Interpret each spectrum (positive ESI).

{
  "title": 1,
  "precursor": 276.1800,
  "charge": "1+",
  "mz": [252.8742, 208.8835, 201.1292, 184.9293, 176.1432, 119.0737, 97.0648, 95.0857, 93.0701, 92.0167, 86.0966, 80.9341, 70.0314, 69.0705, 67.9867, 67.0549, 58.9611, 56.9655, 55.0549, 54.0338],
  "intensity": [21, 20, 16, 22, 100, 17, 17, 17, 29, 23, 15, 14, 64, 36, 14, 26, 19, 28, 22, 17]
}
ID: Ion formula probably C13H26NO5+. This scan alone may not settle the call. Confidence 0.81. Elutes at 279 s.

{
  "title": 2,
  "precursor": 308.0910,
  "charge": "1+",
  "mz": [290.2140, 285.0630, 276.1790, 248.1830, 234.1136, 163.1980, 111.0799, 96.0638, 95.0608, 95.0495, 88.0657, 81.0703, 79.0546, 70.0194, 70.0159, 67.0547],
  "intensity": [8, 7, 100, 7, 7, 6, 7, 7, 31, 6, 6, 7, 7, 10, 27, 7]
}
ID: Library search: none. No formula scored well. Small ions: 95.0608 C5H7N2+, 81.0703 C6H9+, 67.0547 C5H7+. Elutes at 285 s.

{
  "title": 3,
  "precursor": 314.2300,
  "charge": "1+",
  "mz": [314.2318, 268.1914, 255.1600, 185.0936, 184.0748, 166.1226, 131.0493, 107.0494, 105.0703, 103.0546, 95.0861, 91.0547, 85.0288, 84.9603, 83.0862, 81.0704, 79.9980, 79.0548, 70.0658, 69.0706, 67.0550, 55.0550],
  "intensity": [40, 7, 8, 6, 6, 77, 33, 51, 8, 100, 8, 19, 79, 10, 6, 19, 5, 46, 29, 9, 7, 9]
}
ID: Ion formula probably C17H32NO4+. This scan alone may not settle the call. Confidence 0.64. Elutes at 279 s.

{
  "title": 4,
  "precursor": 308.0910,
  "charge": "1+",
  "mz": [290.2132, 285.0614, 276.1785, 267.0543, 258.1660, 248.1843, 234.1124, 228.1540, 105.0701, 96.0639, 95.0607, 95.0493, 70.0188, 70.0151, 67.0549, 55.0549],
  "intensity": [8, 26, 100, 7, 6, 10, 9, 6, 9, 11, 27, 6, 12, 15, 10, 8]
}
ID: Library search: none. No formula scored well. Small ions: 105.0701 C8H9+, 95.0607 C5H7N2+, 67.0549 C5H7+. Elutes at 284 s.

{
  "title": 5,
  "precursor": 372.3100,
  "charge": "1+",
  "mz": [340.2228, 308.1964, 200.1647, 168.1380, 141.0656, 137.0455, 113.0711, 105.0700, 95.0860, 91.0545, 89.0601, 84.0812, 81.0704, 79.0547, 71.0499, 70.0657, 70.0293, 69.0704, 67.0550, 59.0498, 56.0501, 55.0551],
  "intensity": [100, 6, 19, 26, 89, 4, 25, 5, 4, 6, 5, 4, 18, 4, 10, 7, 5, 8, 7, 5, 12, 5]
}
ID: Ion formula probably C21H42NO4+. This scan alone may not settle the call. Elutes at 274 s.

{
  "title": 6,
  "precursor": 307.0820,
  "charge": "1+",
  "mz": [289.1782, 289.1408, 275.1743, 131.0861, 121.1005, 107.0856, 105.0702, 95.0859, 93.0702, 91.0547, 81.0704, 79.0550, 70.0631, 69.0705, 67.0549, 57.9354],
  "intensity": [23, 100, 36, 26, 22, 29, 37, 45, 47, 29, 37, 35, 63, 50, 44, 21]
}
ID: Ion formula probably C16H11N4O3+. This spectrum alone may not be enough to confirm it. Elutes at 275 s.

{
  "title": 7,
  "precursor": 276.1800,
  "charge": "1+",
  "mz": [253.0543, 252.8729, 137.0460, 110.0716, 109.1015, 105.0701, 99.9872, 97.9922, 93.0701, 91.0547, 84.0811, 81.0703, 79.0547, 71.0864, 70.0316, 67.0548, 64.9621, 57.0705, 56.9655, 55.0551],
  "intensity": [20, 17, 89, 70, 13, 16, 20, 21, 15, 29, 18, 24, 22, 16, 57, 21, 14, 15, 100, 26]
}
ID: Ion formula probably C13H26NO5+. This spectrum alone may not be enough to confirm it. Confidence 0.54. Elutes at 273 s.

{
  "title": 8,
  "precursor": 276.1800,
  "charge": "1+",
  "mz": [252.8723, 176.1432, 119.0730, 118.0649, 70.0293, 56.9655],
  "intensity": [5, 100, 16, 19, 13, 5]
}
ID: Ion formula probably C13H26NO5+. This scan alone may not settle the call. Confidence 0.83. Elutes at 278 s.

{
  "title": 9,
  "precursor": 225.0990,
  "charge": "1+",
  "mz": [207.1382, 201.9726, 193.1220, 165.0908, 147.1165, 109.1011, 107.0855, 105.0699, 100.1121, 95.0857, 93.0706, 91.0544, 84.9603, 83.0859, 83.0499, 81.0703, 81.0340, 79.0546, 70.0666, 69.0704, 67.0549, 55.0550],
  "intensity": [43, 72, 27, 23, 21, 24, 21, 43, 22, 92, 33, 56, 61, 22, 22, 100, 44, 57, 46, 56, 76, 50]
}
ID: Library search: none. No formula scored well. Small ions: 95.0857 C7H11+, 81.0703 C6H9+, 67.0549 C5H7+. Elutes at 281 s.

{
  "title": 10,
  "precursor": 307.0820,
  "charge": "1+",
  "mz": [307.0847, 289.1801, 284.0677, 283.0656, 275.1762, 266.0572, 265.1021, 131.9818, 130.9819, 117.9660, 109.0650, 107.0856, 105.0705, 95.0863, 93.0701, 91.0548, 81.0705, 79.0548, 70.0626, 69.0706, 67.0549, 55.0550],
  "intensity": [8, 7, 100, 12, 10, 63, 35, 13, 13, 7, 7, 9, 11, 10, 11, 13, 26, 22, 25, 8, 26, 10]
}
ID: Ion formula probably C16H11N4O3+. This spectrum alone may not be enough to confirm it. Elutes at 283 s.

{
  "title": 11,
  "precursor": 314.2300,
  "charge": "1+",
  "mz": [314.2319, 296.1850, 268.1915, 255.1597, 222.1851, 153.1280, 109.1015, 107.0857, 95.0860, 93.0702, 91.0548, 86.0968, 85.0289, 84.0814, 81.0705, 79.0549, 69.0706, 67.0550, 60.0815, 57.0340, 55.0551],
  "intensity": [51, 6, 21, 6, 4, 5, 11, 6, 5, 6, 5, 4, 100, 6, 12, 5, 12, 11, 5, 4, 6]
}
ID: Ion formula probably C17H32NO4+. Confidence 0.76. Elutes at 273 s.

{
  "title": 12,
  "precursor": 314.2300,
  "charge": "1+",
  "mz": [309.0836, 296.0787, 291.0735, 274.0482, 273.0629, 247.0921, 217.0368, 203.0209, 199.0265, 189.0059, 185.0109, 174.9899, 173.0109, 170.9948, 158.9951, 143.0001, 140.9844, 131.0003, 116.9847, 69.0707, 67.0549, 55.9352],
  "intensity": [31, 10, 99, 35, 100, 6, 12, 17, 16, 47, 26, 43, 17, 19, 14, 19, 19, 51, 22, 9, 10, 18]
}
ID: Ion formula probably C17H32NO4+. This scan alone may not settle the call. Much of the strong signal is not assigned to this ion. Elutes at 283 s.

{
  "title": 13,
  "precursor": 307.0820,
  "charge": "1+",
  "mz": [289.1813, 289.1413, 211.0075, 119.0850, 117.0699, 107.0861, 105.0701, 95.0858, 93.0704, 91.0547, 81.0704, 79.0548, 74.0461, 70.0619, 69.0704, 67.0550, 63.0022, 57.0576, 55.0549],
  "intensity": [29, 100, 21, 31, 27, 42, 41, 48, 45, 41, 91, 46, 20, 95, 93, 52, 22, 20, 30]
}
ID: Ion formula probably C16H11N4O3+. This spectrum alone may not be enough to confirm it. Elutes at 273 s.

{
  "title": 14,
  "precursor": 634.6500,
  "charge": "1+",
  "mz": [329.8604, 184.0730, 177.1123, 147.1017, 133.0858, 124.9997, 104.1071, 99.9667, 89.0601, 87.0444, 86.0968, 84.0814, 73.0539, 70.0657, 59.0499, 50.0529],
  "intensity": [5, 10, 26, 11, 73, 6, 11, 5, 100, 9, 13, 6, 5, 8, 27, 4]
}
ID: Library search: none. No formula scored well. Small ions: 89.0601 C4H9O2+, 86.0968 C5H12N+, 59.0499 C3H7O+. Elutes at 273 s.

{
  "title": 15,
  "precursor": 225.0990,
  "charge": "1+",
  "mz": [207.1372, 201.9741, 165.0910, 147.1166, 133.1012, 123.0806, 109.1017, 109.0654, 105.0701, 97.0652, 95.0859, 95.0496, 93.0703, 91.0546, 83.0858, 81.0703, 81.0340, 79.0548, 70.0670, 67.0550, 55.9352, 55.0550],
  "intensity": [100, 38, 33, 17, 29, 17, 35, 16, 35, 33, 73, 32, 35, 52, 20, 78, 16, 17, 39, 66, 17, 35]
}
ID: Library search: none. No formula scored well. Small ions: 95.0859 C7H11+, 81.0703 C6H9+, 67.0550 C5H7+. Elutes at 283 s.

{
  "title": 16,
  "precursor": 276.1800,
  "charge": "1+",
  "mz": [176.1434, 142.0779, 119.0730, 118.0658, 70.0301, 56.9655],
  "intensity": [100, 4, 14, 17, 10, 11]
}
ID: Ion formula probably C13H26NO5+. This scan alone may not settle the call. Confidence 0.80. Elutes at 277 s.

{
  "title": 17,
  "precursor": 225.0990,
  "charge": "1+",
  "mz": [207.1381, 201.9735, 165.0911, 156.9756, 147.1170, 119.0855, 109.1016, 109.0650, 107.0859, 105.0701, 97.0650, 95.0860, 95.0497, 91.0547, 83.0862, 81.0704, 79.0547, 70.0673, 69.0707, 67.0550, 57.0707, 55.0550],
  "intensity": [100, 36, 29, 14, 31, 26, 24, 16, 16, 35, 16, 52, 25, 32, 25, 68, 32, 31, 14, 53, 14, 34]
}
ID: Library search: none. No formula scored well. Small ions: 95.0860 C7H11+, 81.0704 C6H9+, 67.0550 C5H7+. Elutes at 284 s.

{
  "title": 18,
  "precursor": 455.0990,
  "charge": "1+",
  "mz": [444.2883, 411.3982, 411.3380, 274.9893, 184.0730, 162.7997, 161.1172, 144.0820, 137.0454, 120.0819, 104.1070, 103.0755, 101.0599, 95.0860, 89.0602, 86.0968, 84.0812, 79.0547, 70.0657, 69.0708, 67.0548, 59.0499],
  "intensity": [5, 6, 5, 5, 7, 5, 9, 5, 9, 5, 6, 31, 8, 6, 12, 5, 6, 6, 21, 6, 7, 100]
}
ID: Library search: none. No formula scored well. Small ions: 89.0602 C4H9O2+, 70.0657 C4H8N+, 59.0499 C3H7O+. Elutes at 273 s.

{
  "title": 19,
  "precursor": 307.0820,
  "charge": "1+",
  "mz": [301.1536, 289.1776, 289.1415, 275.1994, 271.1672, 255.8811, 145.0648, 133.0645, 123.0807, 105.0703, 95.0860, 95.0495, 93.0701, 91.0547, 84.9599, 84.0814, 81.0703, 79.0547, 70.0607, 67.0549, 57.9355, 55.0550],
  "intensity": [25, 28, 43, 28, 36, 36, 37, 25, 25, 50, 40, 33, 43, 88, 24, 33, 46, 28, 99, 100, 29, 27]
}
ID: Ion formula probably C16H11N4O3+. This spectrum alone may not be enough to confirm it. Elutes at 276 s.

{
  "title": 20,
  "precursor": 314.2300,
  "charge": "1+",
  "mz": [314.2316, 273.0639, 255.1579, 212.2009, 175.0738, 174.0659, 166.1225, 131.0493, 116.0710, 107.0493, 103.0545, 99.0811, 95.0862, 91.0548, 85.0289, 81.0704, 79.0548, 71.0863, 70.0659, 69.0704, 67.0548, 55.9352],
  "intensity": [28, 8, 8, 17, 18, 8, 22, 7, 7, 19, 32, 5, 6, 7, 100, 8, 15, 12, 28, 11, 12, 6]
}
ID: Ion formula probably C17H32NO4+. This scan alone may not settle the call. Confidence 0.72. Elutes at 281 s.

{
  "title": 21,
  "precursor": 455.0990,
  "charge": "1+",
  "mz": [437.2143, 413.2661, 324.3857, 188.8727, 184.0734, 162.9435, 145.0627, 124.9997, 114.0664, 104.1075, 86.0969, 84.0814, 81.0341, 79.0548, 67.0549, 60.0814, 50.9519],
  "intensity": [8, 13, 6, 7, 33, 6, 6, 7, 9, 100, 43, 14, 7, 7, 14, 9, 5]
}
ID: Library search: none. Ranked ion formulas (unconfirmed): C17H20N4O9P+ (78% of fragment height). Small ions: 104.1075 C5H14NO+, 86.0969 C5H12N+, 84.0814 C5H10N+. Elutes at 285 s.

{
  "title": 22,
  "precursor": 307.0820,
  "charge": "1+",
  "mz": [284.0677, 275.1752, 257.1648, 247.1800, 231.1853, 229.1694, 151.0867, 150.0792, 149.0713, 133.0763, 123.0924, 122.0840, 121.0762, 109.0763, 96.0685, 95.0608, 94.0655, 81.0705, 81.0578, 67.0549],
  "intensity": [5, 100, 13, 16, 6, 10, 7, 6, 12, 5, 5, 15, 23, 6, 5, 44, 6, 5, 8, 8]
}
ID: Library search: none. No formula scored well. Small ions: 109.0763 C6H9N2+, 95.0608 C5H7N2+, 67.0549 C5H7+. Elutes at 285 s.

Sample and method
Organism or sample type: Papio
MS platform: Q Exactive
Preparation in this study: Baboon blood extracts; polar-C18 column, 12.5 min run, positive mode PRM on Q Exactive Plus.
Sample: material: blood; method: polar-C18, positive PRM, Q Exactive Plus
Dataset: Massive UTEP BB Pos PRM 04192019
Accession: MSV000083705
